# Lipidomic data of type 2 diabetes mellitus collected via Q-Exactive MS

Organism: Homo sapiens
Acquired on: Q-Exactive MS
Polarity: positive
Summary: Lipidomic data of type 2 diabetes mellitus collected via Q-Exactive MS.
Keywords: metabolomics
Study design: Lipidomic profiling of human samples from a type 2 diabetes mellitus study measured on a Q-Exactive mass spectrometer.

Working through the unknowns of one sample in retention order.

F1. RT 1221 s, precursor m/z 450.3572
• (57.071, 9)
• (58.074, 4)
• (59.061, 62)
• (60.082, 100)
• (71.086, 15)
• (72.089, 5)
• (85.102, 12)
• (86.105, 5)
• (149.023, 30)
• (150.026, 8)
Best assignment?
Best ion formula, uncertain: C27H48NO4+. This ion alone may not settle the call.
Peak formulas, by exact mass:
- 149.023 C8H5O3+
- 85.102 C6H13+
- 71.086 C5H11+
- 57.071 C4H9+

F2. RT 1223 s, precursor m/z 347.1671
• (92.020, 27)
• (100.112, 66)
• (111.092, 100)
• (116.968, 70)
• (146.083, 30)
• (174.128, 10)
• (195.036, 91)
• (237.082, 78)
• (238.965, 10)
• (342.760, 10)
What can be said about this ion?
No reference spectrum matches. No formula scored well. Low-mass fragments fit 111.092 C6H11N2+, 100.112 C6H14N+.

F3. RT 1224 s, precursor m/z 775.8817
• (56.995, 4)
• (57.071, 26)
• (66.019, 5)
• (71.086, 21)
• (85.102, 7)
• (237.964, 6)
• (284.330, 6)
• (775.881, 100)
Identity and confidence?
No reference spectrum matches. No formula scored well. Low-mass fragments fit 85.102 C6H13+, 71.086 C5H11+, 57.071 C4H9+.

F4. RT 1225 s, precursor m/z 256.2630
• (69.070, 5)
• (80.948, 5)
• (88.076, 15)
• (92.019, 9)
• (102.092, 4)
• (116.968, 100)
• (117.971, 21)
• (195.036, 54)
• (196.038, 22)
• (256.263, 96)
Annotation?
Best ion formula, uncertain: C16H34NO+. This spectrum alone may not be enough to confirm it. Some main peaks are unassigned, so the spectrum may be mixed.

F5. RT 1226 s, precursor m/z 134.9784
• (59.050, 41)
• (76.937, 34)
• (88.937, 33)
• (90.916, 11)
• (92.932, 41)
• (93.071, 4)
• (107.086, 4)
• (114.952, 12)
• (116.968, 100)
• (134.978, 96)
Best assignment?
Reads as inorganic or metal-containing ion.

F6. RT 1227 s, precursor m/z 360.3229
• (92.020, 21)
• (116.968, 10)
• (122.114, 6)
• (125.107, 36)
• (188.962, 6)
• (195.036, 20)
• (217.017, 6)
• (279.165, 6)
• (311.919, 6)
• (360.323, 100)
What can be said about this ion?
Composition C22H43NNaO+; not identified further. This ion alone may not settle the call.

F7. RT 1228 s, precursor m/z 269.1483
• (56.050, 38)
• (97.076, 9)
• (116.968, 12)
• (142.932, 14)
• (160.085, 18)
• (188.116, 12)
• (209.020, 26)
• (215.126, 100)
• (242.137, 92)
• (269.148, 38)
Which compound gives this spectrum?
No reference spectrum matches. No formula scored well. Neutral losses: HCN to 242.137. Low-mass fragments fit 97.076 C5H9N2+.

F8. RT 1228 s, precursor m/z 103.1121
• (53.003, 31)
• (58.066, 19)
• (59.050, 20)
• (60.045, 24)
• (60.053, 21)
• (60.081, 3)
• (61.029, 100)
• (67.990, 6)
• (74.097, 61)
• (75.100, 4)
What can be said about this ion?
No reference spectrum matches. No formula scored well. Low-mass fragments fit 74.097 C4H12N+, 59.050 C3H7O+, 58.066 C3H8N+.

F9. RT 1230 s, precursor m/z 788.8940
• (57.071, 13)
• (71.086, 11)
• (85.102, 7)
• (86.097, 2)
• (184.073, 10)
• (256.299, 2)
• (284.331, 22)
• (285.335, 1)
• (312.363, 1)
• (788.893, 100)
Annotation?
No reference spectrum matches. No formula scored well. Low-mass fragments fit 86.097 C5H12N+, 85.102 C6H13+, 71.086 C5H11+.

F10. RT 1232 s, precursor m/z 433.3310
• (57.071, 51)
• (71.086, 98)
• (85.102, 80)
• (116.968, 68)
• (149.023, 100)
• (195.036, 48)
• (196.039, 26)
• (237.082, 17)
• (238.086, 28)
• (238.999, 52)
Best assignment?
[M+H]+ of C27H44O4; a weak lead is 1-O-decyl 2-O-(7-methyloctyl) benzene-1,2-dicarboxylate, CCCCCCCCCCOC(=O)c1ccccc1C(=O)OCCCCCCC(C)C or something close to it.
Peak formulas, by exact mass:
- 149.023 C8H5O3+
- 85.102 C6H13+
- 71.086 C5H11+
- 57.071 C4H9+
Structure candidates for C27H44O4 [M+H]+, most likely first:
- 2-O-decyl 1-O-nonyl benzene-1,2-dicarboxylate, CCCCCCCCCCOC(=O)c1ccccc1C(=O)OCCCCCCCCC: 11%
- CC(C)CCCCCCCOC(=O)c1ccccc1C(=O)OCCCCCCC(C)C: 5%
- 1-O-decyl 2-O-(7-methyloctyl) benzene-1,2-dicarboxylate, CCCCCCCCCCOC(=O)c1ccccc1C(=O)OCCCCCCC(C)C: 4%
- something else: 80%

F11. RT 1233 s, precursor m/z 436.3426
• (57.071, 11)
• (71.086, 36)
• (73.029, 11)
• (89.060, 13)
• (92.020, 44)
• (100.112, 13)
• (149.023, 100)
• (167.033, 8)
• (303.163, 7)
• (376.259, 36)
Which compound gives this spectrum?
[M+NH4]+ of C26H42O4; a weak lead is Diisononyl phthalate, CC(C)CCCCCCOC(=O)c1ccccc1C(=O)OCCCCCCC(C)C or something close to it.
Peak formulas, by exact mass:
- 149.023 C8H5O3+
- 73.029 C3H5O2+
- 71.086 C5H11+
- 57.071 C4H9+
Structure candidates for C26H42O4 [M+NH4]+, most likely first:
- Diisononyl phthalate, CC(C)CCCCCCOC(=O)c1ccccc1C(=O)OCCCCCCC(C)C: 52%
- Dinonyl phthalate, CCCCCCCCCOC(=O)c1ccccc1C(=O)OCCCCCCCCC: 4%
- something else: 44%

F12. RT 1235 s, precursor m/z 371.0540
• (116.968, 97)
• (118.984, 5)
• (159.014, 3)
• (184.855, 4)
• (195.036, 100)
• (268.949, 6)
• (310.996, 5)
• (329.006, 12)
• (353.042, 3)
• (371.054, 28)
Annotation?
Reads as metal adduct ion.

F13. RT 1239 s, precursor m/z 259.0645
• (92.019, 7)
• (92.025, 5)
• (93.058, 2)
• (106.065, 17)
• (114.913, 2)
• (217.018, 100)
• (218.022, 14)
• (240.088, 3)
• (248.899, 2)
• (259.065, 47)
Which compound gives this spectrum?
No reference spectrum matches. Ranked ion formulas (unconfirmed): C12H11N4OS+ 0.49. Neutral losses: C3H6 to 217.018. Low-mass fragments fit 106.065 C7H8N+.

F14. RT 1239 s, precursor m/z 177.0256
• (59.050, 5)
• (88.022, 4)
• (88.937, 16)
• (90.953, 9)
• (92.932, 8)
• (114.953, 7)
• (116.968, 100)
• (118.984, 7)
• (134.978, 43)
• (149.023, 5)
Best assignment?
Reads as inorganic or metal-containing ion.

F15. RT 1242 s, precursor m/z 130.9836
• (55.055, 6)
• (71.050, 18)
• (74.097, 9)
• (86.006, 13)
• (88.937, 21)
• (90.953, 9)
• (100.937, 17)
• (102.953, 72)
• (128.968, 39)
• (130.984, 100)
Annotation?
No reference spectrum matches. No formula scored well. Neutral losses: C2H4 to 102.953, C3H6 to 88.937.

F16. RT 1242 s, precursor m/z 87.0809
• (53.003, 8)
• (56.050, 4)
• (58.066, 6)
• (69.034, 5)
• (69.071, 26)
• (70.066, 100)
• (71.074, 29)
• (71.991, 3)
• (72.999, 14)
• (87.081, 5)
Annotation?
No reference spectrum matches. No formula scored well. Neutral losses: H2O to 69.071.

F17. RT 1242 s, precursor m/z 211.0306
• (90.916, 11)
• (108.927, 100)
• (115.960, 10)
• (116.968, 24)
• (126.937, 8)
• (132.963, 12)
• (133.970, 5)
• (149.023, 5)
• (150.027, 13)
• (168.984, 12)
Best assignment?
Reads as inorganic or metal-containing ion.

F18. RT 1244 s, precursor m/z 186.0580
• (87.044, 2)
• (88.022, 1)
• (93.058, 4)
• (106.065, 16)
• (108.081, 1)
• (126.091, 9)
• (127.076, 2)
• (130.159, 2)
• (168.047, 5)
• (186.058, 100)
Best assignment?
Best ion formula, uncertain: C8H12NO2S+. This spectrum alone may not be enough to confirm it.
Peak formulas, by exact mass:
- 186.058 precursor
- 168.047 C8H10NOS+ (H2O lost)
- 127.076 C7H11O2+ (CHNS lost)
- 126.091 C7H12NO+ (COS lost)
- 108.081 C7H10N+ (CH2O2S lost)
- 106.065 C7H8N+ (CH4O2S lost)
- 93.058 C6H7N+•
- 88.022 C3H6NS+ (C5H6O2 lost)
- 87.044 C4H7O2+ (C4H5NS lost)

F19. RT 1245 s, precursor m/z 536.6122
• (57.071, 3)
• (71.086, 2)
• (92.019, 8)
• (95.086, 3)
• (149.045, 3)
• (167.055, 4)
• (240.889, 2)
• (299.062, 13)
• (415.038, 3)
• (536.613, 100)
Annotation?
Best ion formula, uncertain: C37H78N+.

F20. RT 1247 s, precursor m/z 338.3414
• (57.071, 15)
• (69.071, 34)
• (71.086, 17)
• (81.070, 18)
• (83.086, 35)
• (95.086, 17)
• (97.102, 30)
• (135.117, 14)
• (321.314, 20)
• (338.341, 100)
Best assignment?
Ion C22H44NO+, likely [M+H]+ of C22H43NO; structure open. Likely class: Fatty Acyls.
Peak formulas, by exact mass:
- 338.341 precursor
- 135.117 C10H15+
- 97.102 C7H13+
- 95.086 C7H11+
- 83.086 C6H11+
- 81.070 C6H9+
- 71.086 C5H11+
- 69.071 C5H9+
- 57.071 C4H9+

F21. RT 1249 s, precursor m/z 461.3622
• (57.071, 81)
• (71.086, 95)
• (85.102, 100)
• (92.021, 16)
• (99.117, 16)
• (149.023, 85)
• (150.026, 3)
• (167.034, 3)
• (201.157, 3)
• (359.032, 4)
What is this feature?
[M+H]+ of C29H48O4; a weak lead is CC(C)CCCCCCCCOC(=O)c1ccccc1C(=O)OCCCCCCCC(C)C or something close to it. Likely class: Benzene and substituted derivatives.
Peak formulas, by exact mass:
- 149.023 C8H5O3+
- 99.117 C7H15+
- 85.102 C6H13+
- 71.086 C5H11+
- 57.071 C4H9+
Structure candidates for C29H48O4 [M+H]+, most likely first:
- CC(C)CCCCCCCCOC(=O)c1ccccc1C(=O)OCCCCCCCC(C)C: 16%
- 1-O-decyl 2-O-undecyl benzene-1,2-dicarboxylate, CCCCCCCCCCCOC(=O)c1ccccc1C(=O)OCCCCCCCCCC: 8%
- CC(C)CCCCCCCCCCOC(=O)c1ccccc1C(=O)OCCCCCC(C)C: 5%
- 1-O-decyl 2-O-(9-methyldecyl) benzene-1,2-dicarboxylate, CCCCCCCCCCOC(=O)c1ccccc1C(=O)OCCCCCCCCC(C)C: 4%
- 2-O-(8-methylnonyl) 1-O-undecyl benzene-1,2-dicarboxylate, CCCCCCCCCCCOC(=O)c1ccccc1C(=O)OCCCCCCCC(C)C: 3%
- something else: 64%

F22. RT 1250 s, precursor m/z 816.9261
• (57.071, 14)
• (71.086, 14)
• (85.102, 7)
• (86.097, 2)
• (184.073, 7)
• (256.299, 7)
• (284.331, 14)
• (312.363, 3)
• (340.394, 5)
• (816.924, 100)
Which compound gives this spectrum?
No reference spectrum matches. No formula scored well. Low-mass fragments fit 86.097 C5H12N+, 85.102 C6H13+, 71.086 C5H11+.

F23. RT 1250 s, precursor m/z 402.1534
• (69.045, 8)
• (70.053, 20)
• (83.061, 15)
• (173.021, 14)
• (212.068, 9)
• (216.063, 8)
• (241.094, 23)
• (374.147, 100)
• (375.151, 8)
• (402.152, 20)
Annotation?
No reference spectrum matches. No formula scored well. Low-mass fragments fit 83.061 C4H7N2+, 69.045 C3H5N2+.

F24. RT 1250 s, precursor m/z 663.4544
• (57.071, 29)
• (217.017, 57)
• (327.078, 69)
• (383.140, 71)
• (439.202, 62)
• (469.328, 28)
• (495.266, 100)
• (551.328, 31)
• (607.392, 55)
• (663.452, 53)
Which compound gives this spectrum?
[M+H]+ of C42H63O4P; probably Tris(2,4-di-tert-butylphenyl)phosphate, CC(C)(C)c1ccc(OP(=O)(Oc2ccc(C(C)(C)C)cc2C(C)(C)C)Oc2ccc(C(C)(C)C)cc2C(C)(C)C)c(C(C)(C)C)c1 or a near isomer. Likely class: Organic phosphoric acids and derivatives.
Peak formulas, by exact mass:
- 663.452 precursor
- 607.392 C38H56O4P+ (C4H8 lost)
- 495.266 C30H40O4P+
- 383.140 C22H24O4P+
- 327.078 C18H16O4P+
- 57.071 C4H9+
Structure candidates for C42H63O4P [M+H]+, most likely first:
- Tris(2,4-di-tert-butylphenyl)phosphate, CC(C)(C)c1ccc(OP(=O)(Oc2ccc(C(C)(C)C)cc2C(C)(C)C)Oc2ccc(C(C)(C)C)cc2C(C)(C)C)c(C(C)(C)C)c1: 47%
- tris(3,5-ditert-butylphenyl) phosphate, CC(C)(C)c1cc(OP(=O)(Oc2cc(C(C)(C)C)cc(C(C)(C)C)c2)Oc2cc(C(C)(C)C)cc(C(C)(C)C)c2)cc(C(C)(C)C)c1: 5%
- tris[2-(2,4,4-trimethylpentan-2-yl)phenyl] phosphate, CC(C)(C)CC(C)(C)c1ccccc1OP(=O)(Oc1ccccc1C(C)(C)CC(C)(C)C)Oc1ccccc1C(C)(C)CC(C)(C)C: 5%
- something else: 43%

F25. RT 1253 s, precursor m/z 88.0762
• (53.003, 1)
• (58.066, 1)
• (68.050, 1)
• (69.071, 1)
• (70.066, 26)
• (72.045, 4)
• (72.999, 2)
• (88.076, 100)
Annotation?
Composition C4H10NO+; not identified further.
Peak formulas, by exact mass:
- 88.076 precursor
- 72.045 C3H6NO+ (CH4 lost)
- 70.066 C4H8N+ (H2O lost)
Structure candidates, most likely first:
- Diethanolamine, OCCNCCO as [M+H-H2O]+: 28%
- 1,2-dimethylaziridin-2-ol, CN1CC1(C)O as [M+H]+: 5%
- 2-(1-Aziridinyl)ethanol, OCCN1CC1 as [M+H]+: 4%
- something else: 63%

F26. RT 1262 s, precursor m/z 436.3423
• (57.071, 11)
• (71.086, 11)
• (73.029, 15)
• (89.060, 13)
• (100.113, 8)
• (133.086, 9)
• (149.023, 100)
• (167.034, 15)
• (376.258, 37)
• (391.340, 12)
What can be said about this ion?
[M+NH4]+ of C26H42O4; a weak lead is Diisononyl phthalate, CC(C)CCCCCCOC(=O)c1ccccc1C(=O)OCCCCCCC(C)C or something close to it. Likely class: Benzene and substituted derivatives.
Peak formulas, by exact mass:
- 167.034 C8H7O4+
- 149.023 C8H5O3+
- 73.029 C3H5O2+
- 71.086 C5H11+
- 57.071 C4H9+
Structure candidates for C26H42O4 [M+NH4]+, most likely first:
- Diisononyl phthalate, CC(C)CCCCCCOC(=O)c1ccccc1C(=O)OCCCCCCC(C)C: 53%
- Dinonyl phthalate, CCCCCCCCCOC(=O)c1ccccc1C(=O)OCCCCCCCCC: 4%
- something else: 43%

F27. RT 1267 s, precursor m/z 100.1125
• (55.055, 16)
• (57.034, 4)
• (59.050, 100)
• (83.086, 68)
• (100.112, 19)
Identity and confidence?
Composition C6H14N+; not identified further.

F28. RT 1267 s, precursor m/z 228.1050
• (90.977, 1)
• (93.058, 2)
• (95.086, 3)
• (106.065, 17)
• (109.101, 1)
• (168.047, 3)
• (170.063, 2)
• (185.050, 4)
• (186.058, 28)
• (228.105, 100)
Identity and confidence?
Best ion formula, uncertain: C11H18NO2S+. This spectrum alone may not be enough to confirm it.
Peak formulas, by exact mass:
- 228.105 precursor
- 186.058 C8H12NO2S+ (C3H6 lost)
- 185.050 C8H11NO2S+•
- 109.101 C8H13+
- 106.065 C7H8N+
- 95.086 C7H11+

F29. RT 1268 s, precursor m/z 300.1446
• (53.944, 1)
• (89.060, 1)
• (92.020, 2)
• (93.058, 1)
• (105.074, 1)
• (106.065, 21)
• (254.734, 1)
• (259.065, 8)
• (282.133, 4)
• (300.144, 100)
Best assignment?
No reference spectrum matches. No formula scored well. Low-mass fragments fit 106.065 C7H8N+, 89.060 C4H9O2+.

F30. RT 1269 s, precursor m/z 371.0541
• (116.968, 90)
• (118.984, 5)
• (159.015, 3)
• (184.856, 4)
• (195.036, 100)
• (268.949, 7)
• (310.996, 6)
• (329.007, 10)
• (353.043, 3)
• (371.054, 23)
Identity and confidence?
Reads as metal adduct ion.
